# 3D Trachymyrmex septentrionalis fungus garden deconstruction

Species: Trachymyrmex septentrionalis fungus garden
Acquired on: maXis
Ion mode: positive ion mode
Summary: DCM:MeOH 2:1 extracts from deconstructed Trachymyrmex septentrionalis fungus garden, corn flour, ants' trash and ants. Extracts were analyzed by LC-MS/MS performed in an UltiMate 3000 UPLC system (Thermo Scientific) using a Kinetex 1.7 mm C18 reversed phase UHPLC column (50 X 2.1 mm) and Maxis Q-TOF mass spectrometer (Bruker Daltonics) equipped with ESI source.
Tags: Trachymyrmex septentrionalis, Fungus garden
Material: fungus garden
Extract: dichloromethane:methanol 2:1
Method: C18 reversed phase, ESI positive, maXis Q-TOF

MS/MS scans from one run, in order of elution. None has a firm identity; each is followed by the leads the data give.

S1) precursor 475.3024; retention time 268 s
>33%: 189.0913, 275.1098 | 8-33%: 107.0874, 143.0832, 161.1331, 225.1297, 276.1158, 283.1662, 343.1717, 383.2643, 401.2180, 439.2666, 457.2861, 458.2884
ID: Best ion formula, uncertain: C26H44NaO6+.

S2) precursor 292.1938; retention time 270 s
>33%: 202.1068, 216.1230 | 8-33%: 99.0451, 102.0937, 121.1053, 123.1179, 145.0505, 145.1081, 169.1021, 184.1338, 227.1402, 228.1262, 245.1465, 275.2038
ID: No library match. No formula scored well. Low-mass fragments fit 123.1179 C9H15+.

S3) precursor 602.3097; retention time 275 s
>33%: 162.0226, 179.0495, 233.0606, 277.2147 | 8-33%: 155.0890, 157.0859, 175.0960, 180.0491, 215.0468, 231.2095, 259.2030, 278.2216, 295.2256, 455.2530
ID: Assigned ions: 295.2256 C13H31N2O5+, 277.2147 C13H29N2O4+, 259.2030 C13H27N2O3+, 180.0491 C9H10NOS+, 162.0226 C5H8NO3S+, 155.0890 C9H15S+. Likely formula C28H47N3O9S ([M+H]+, ion C28H48N3O9S+). Likely class: Carboxylic acids and derivatives.

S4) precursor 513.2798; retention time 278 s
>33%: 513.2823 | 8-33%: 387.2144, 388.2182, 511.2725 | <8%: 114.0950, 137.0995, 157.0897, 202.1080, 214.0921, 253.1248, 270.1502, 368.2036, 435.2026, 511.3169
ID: Best ion formula, uncertain: C28H42NaO7+. This scan alone may not settle the call.

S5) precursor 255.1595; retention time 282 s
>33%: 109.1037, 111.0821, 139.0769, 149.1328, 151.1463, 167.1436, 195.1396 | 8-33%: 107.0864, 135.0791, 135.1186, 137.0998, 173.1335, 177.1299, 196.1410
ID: The ion is C14H23O4+. This scan alone may not settle the call.

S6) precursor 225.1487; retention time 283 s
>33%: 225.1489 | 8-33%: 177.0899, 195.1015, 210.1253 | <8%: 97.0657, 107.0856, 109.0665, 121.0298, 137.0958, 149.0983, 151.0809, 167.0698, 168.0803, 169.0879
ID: Peaks explained: 195.1015 C11H15O3+, 121.0298 C7H5O2+, 97.0657 C6H9O+. Best ion formula, uncertain: C13H21O3+.

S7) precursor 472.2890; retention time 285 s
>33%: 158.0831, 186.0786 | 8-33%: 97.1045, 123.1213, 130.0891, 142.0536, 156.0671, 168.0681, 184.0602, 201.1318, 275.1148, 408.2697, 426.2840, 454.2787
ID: Best ion formula, uncertain: C24H42NO8+. This scan alone may not settle the call. Much of the strong signal is not assigned to this ion.

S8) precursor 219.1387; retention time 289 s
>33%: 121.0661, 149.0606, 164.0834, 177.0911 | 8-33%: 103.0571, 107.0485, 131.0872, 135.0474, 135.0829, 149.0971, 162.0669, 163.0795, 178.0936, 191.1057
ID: Best ion formula, uncertain: C14H19O2+. The call may need more than this one scan.
Possible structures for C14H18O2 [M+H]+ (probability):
- 0.14 2,2,7,7-tetramethyl-3,6-dihydrofuro[3,2-g][1]benzofuran, CC1(C)Cc2ccc3c(c2O1)OC(C)(C)C3
- 0.03 2,2-dimethyl-7-(2-methylprop-2-enoxy)-3H-1-benzofuran, C=C(C)COc1cccc2c1OC(C)(C)C2
- 0.83 not listed

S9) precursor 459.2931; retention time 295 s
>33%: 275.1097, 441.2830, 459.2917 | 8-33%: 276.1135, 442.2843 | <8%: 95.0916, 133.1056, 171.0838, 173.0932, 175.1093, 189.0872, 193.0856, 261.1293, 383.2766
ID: Likely formula C22H44O8 ([M+Na]+, ion C22H44NaO8+).

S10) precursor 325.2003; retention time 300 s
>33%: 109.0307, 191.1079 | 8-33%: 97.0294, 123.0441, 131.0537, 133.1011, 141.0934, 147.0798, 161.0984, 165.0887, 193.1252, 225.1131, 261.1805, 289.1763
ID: Best ion formula, uncertain: C18H29O5+. This scan alone may not settle the call. Much of the strong signal is not assigned to this ion.

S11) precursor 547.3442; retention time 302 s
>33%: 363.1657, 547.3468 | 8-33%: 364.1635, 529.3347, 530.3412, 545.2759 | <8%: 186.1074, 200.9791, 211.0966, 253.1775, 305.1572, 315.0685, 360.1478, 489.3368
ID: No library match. No formula scored well. Neutral losses: H2O to 529.3347.

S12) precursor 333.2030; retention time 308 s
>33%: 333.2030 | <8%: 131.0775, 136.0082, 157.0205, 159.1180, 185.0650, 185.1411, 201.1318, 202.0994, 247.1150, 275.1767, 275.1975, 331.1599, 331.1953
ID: The ion is C18H30NaO4+. Another ion of the same compound would help confirm this.

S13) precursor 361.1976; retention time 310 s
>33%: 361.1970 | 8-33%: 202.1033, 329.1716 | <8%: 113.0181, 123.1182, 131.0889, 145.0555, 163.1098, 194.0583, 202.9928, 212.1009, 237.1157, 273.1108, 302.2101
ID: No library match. No formula scored well. Neutral losses: CH4O to 329.1716. Low-mass fragments fit 123.1182 C9H15+.

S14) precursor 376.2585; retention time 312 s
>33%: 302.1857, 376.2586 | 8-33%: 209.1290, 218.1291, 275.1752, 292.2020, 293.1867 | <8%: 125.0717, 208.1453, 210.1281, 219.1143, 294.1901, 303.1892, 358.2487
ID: Assigned ions: 302.1857 C17H24N3O2+, 293.1867 C16H25N2O3+, 292.2020 C16H26N3O2+, 209.1290 C11H17N2O2+. Likely CC(C)(C)C(=O)Nc1cc(NC(=O)C(C)(C)C)cc(NC(=O)C(C)(C)C)c1 (C21H33N3O3, [M+H]+). Likely class: Benzene and substituted derivatives.
Possible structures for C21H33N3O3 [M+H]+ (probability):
- 0.71 CC(C)(C)C(=O)Nc1cc(NC(=O)C(C)(C)C)cc(NC(=O)C(C)(C)C)c1
- 0.29 not listed

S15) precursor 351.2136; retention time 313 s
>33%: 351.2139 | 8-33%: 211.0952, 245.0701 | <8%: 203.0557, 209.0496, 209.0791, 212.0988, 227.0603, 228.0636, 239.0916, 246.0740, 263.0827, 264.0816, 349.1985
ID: A weak lead: FA 18:2;O3, C18H32O5, [M+Na]+.

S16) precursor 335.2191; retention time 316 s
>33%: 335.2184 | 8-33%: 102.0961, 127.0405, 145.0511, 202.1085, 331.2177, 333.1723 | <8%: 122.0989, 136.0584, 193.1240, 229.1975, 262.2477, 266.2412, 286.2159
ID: Best ion formula, uncertain: C18H32NaO4+. This scan alone may not settle the call.

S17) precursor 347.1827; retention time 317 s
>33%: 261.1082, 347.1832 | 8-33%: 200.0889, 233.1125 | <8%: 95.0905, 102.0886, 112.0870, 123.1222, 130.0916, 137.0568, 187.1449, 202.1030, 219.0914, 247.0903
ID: Best ion formula, uncertain: C18H28NaO5+.

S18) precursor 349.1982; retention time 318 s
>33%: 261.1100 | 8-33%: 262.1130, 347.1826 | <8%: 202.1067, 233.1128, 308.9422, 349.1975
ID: Best ion formula, uncertain: C18H30NaO5+. Another ion of the same compound would help confirm this.

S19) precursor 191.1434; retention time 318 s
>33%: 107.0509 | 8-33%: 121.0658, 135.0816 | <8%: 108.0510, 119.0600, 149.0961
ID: Best ion formula, uncertain: C13H19O+. The call may need more than this one scan. Much of the strong signal is not assigned to this ion.

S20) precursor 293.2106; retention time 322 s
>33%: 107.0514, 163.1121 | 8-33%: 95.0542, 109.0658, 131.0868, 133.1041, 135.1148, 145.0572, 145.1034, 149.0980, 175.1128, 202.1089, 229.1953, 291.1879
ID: The ion is C18H29O3+. This scan alone may not settle the call. Much of the strong signal is not assigned to this ion.

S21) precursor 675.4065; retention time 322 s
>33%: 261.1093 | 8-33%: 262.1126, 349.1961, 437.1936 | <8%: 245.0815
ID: Peaks explained: 261.1093 C13H18NaO4+, 245.0815 C14H13O4+. Best ion formula, uncertain: C36H60NaO10+.

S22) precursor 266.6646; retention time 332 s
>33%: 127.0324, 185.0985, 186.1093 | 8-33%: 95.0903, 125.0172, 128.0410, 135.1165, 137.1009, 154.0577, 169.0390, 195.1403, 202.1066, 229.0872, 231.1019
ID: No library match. No formula scored well.

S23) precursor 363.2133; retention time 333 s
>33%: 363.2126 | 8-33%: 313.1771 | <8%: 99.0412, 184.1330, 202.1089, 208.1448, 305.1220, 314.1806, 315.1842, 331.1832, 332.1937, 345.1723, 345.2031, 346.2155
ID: Best ion formula, uncertain: C19H32NaO5+.

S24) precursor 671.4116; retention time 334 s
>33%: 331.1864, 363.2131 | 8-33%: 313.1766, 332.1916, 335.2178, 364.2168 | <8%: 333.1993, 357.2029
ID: Fragments: 357.2029 C20H30NaO4+, 313.1766 C18H26NaO3+. Best ion formula, uncertain: C37H60NaO9+.

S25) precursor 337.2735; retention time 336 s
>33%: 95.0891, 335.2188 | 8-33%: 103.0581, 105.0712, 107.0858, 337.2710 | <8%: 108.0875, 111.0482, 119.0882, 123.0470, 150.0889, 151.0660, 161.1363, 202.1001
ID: Assigned ions: 107.0858 C8H11+, 105.0712 C8H9+. Best ion formula, uncertain: C21H37O3+. Much of the strong signal is not assigned to this ion.

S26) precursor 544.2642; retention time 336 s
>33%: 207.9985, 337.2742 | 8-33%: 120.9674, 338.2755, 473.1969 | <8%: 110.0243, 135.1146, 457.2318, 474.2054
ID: Probably LPS 18:2, C24H44NO9P, as [M+Na]+.

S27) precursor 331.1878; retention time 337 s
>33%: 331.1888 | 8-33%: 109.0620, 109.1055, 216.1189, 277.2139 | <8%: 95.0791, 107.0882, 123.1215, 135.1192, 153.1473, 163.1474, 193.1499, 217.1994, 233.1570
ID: Best ion formula, uncertain: C18H28NaO4+.

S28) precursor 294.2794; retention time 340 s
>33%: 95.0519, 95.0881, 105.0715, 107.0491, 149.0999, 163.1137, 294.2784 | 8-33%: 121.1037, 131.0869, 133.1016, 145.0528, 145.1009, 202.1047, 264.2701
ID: Best ion formula, uncertain: C19H36NO+.

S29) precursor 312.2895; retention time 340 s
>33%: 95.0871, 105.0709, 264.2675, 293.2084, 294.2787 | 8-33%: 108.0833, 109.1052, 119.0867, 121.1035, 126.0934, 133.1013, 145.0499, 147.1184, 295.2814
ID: The ion is C19H38NO2+.
